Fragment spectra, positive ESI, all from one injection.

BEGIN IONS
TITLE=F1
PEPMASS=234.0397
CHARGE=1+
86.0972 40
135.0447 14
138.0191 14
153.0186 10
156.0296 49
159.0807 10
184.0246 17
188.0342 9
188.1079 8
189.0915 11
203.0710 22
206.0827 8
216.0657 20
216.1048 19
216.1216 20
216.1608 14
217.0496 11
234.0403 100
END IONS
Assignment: Likely formula C11H7NO5 ([M+H]+, ion C11H8NO5+). Elutes at 635 s.

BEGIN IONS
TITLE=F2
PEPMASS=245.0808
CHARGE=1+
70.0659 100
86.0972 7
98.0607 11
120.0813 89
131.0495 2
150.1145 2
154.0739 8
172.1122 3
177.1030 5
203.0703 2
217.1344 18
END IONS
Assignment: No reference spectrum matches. No confident formula. Low-mass fragments fit 98.0607 C5H8NO+, 86.0972 C5H12N+, 70.0659 C4H8N+. Elutes at 635 s.

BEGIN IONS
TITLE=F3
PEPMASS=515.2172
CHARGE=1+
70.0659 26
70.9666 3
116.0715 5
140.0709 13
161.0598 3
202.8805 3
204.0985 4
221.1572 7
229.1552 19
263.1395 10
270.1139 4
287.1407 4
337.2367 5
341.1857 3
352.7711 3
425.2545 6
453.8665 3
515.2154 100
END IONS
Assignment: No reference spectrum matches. No confident formula. Low-mass fragments fit 140.0709 C7H10NO2+, 116.0715 C5H10NO2+, 70.0659 C4H8N+. Elutes at 635 s.

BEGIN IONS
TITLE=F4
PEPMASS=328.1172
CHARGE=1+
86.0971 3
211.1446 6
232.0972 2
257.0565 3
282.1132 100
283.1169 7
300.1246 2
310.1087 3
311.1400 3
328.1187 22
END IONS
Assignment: Best ion formula, uncertain: C18H18NO5+. Estimated probability 0.54. Elutes at 636 s.
Assigned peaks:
  282.1132 = C17H16NO3+ (CH2O2 lost)
  328.1187 = C18H18NO5+ precursor

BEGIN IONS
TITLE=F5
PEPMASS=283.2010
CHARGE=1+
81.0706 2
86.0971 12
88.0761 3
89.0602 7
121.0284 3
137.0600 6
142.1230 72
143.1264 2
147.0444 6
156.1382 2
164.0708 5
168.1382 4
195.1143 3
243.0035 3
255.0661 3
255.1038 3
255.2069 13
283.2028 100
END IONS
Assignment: Likely formula C15H26N2O3 ([M+H]+, ion C15H27N2O3+). Class: Carboxylic acids and derivatives. Estimated probability 0.86. Elutes at 636 s.
Ranked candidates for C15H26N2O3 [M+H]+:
  CCC(C)C1NC(=O)C(C(C)C)N(C2CCOC2)C1=O (0.20)
  CC(C)CC1NC(=O)C(C(C)C)N(C2CCOC2)C1=O (0.05)
  CC(C)C1C(=O)NC(C(C)(C)C)C(=O)N1C1CCOC1 (0.03)
  other (0.72)
Assigned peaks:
  86.0971 = C5H12N+
  88.0761 = C4H10NO+
  137.0600 = C8H9O2+
  142.1230 = C8H16NO+
  147.0444 = C9H7O2+
  168.1382 = C10H18NO+
  195.1143 = C10H15N2O2+ (C5H12O lost)
  255.2069 = C14H27N2O2+ (CO lost)
  283.2028 = C15H27N2O3+ precursor

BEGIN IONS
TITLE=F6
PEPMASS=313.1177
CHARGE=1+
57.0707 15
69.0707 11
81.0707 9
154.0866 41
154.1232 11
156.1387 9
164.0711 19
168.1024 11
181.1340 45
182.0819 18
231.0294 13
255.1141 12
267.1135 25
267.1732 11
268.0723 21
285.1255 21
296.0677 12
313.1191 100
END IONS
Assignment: Composition C17H17N2O4+; not identified further. This ion alone may not settle the call. Estimated probability 0.91. Elutes at 637 s.
Assigned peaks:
  57.0707 = C4H9+
  69.0707 = C5H9+
  81.0707 = C6H9+
  154.0866 = C8H12NO2+
  164.0711 = C9H10NO2+
  182.0819 = C9H12NO3+
  255.1141 = C15H15N2O2+ (C2H2O2 lost)
  267.1135 = C16H15N2O2+ (CH2O2 lost)
  285.1255 = C16H17N2O3+ (CO lost)
  313.1191 = C17H17N2O4+ precursor

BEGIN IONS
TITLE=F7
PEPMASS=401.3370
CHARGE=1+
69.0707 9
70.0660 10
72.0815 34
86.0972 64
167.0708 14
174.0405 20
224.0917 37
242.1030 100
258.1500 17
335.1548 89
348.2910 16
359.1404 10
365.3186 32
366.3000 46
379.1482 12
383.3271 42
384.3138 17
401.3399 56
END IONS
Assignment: Likely formula C22H44N2O4 ([M+H]+, ion C22H45N2O4+). Elutes at 637 s.

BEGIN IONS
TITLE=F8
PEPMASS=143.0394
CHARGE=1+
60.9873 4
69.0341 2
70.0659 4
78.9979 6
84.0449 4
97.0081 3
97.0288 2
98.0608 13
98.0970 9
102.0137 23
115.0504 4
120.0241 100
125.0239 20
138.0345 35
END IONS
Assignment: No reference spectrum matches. No confident formula. Low-mass fragments fit 98.0608 C5H8NO+. Elutes at 637 s.

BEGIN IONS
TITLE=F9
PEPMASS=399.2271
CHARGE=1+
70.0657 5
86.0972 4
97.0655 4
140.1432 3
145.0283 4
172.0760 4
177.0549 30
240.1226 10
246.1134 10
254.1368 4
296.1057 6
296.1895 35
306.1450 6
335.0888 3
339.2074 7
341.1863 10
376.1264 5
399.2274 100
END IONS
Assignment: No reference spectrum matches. Ranked ion formulas (unconfirmed): C23H31N2O4+ (score 0.36, explains 61%). Neutral losses: C2H4O2 to 339.2074. Low-mass fragments fit 97.0655 C6H9O+, 86.0972 C5H12N+, 70.0657 C4H8N+. Elutes at 637 s.

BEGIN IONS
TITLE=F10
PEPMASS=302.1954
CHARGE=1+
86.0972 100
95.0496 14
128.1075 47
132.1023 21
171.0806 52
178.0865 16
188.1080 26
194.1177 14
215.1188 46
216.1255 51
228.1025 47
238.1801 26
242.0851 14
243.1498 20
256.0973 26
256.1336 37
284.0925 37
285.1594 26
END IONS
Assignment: Best ion formula, uncertain: C15H28NO5+. This scan alone may not settle the call. Elutes at 637 s.

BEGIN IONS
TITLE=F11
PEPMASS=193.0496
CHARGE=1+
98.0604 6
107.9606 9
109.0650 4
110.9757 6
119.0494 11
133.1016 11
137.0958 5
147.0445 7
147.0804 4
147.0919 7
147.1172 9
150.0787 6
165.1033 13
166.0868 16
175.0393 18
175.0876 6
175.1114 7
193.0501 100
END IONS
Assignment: Composition C10H9O4+; not identified further. Elutes at 637 s.

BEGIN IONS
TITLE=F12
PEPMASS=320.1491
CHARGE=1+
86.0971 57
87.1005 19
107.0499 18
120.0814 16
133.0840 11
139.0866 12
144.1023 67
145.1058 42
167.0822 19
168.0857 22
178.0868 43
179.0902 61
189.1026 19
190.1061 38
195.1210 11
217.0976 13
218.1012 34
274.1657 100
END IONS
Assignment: Composition C17H22NO5+; not identified further. This scan alone may not settle the call. Elutes at 637 s.

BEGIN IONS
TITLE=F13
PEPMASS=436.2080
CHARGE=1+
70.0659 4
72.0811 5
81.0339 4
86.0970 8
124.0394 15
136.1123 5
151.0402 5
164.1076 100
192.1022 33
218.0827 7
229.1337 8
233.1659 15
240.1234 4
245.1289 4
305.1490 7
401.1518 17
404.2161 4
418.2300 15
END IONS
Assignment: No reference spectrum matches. Ranked ion formulas (unconfirmed): C21H30N3O7+ (score 0.15, explains 70%). Low-mass fragments fit 164.1076 C10H14NO+, 136.1123 C9H14N+, 124.0394 C6H6NO2+, 86.0970 C5H12N+. Elutes at 638 s.

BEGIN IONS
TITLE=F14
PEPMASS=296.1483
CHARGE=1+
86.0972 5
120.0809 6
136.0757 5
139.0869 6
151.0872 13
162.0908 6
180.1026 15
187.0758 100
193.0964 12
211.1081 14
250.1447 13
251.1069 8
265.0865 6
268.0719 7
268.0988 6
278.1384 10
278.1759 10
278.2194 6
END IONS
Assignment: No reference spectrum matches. Ranked ion formulas (unconfirmed): C15H22NO5+ (score 0.70, explains 38%). Top candidate: [M+H]+ of C15H21NO5. If C15H22NO5+: assigned ions: 250.1447 C14H20NO3+, 187.0758 C12H11O2+, 180.1026 C10H14NO2+, 136.0757 C8H10NO+, 120.0809 C8H10N+, 86.0972 C5H12N+. Neutral losses: CH2O2 to 250.1447. Elutes at 638 s.

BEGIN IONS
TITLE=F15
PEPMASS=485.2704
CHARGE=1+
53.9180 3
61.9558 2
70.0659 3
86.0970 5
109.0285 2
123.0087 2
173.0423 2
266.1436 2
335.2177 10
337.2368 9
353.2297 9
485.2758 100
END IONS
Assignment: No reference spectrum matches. No confident formula. Neutral losses: C5H8O4 to 353.2297. Low-mass fragments fit 109.0285 C6H5O2+, 86.0970 C5H12N+, 70.0659 C4H8N+. Elutes at 638 s.

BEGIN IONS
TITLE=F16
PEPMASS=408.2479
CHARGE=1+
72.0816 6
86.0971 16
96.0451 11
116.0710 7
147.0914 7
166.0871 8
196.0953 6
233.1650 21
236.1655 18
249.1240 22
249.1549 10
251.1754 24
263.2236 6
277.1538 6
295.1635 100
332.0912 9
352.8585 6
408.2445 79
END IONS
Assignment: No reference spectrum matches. No confident formula. Low-mass fragments fit 166.0871 C9H12NO2+, 116.0710 C5H10NO2+, 96.0451 C5H6NO+, 86.0971 C5H12N+, 72.0816 C4H10N+. Elutes at 638 s.

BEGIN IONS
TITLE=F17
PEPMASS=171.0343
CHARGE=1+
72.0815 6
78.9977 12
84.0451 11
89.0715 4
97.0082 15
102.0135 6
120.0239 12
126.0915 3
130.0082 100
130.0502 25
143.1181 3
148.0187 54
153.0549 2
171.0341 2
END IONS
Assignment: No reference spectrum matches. No confident formula. Low-mass fragments fit 84.0451 C4H6NO+. Elutes at 638 s.

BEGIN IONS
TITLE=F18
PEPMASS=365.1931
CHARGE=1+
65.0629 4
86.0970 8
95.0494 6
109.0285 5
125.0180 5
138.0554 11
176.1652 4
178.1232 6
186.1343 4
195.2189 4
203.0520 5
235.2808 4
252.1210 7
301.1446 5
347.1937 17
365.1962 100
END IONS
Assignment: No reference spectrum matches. No confident formula. Low-mass fragments fit 138.0554 C7H8NO2+, 109.0285 C6H5O2+, 95.0494 C6H7O+, 86.0970 C5H12N+. Elutes at 639 s.

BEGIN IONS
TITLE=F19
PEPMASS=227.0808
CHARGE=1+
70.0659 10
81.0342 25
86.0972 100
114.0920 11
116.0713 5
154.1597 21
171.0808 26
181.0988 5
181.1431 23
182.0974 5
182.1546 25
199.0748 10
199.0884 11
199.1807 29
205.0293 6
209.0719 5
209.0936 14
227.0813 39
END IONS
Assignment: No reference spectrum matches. No confident formula. Low-mass fragments fit 116.0713 C5H10NO2+, 114.0920 C6H12NO+, 86.0972 C5H12N+, 81.0342 C5H5O+, 70.0659 C4H8N+. Elutes at 639 s.

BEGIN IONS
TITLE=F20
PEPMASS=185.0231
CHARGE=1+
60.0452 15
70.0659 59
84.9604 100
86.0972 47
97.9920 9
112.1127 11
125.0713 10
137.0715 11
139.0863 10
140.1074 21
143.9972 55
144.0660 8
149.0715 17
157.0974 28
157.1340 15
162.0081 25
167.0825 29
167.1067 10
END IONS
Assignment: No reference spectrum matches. No confident formula. Low-mass fragments fit 60.0452 C2H6NO+. Elutes at 639 s.

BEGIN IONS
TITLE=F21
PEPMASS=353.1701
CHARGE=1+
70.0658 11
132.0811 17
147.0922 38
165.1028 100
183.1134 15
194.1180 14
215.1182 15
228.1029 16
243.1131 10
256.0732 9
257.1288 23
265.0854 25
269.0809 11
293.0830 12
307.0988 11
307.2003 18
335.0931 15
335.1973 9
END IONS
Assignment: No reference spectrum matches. Ranked ion formulas (unconfirmed): C17H25N2O6+ (score 0.25, explains 54%). Low-mass fragments fit 165.1028 C9H13N2O+, 147.0922 C9H11N2+, 132.0811 C9H10N+, 70.0658 C4H8N+. Elutes at 640 s.

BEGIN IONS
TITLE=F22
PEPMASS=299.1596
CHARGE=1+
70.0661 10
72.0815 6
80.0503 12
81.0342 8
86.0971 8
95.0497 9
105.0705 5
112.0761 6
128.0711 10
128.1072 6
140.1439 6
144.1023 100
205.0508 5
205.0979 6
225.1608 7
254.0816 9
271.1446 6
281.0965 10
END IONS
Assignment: Best ion formula, uncertain: C14H23N2O5+. This ion alone may not settle the call. Estimated probability 0.57. Elutes at 640 s.
Assigned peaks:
  70.0661 = C4H8N+
  72.0815 = C4H10N+
  80.0503 = C5H6N+
  81.0342 = C5H5O+
  86.0971 = C5H12N+
  95.0497 = C6H7O+
  105.0705 = C8H9+
  112.0761 = C6H10NO+
  128.0711 = C6H10NO2+
  128.1072 = C7H14NO+
  140.1439 = C9H18N+
  144.1023 = C7H14NO2+
  205.0979 = C11H13N2O2+ (C3H10O3 lost)
  225.1608 = C12H21N2O2+ (C2H2O3 lost)

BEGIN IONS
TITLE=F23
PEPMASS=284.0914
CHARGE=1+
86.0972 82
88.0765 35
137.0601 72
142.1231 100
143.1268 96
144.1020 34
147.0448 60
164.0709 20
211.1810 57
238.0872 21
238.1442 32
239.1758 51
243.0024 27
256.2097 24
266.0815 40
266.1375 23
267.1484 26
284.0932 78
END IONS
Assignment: Best ion formula, uncertain: C16H14NO4+. Elutes at 640 s.

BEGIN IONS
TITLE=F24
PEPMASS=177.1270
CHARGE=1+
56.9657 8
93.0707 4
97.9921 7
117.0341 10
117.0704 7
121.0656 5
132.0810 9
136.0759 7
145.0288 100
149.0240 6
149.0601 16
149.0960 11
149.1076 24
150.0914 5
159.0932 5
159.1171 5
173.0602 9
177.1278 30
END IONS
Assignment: Best ion formula, uncertain: C12H17O+. Elutes at 640 s.

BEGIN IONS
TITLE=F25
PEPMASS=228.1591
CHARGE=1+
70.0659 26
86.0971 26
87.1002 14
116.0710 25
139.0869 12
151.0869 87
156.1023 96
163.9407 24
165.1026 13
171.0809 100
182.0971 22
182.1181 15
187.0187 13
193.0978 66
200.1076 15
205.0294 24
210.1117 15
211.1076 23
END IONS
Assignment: Likely formula C12H21NO3 ([M+H]+, ion C12H22NO3+). Elutes at 640 s.

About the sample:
Source given for the study: cereal vinegar sediment (food)
MS platform: Q Exactive HF-X
Method: positive mode, HSS T3, Q Exactive HF-X
Material: cereal vinegar sediment
Extract: 80% methanol
Study: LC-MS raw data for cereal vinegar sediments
